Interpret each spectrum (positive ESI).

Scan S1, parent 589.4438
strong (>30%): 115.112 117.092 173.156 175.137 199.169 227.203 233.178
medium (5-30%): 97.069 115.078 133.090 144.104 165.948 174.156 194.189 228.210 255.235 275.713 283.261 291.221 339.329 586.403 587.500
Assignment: Ion formula probably C36H61O6+. This scan alone may not settle the call. Some main peaks are unassigned, so the spectrum may be mixed. Elutes at 8.7 min.

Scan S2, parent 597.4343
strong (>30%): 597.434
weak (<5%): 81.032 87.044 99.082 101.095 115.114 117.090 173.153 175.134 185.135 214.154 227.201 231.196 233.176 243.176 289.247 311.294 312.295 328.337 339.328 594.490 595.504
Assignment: Ion formula probably C32H62NaO8+. Another ion of the same compound would help confirm this. Elutes at 8.7 min.

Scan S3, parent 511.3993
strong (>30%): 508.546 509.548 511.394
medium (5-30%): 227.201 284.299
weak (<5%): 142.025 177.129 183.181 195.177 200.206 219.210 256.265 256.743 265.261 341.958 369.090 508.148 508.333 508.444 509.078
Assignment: Ion formula probably C28H56NaO6+. This scan alone may not settle the call. Some main peaks are unassigned, so the spectrum may be mixed. Elutes at 8.7 min.

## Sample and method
Organism: Homo sapiens
MS platform: maXis
Study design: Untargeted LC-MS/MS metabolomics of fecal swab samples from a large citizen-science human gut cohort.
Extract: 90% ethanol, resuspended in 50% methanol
Material: feces
Data set: AmericanGut3K dataset
MassIVE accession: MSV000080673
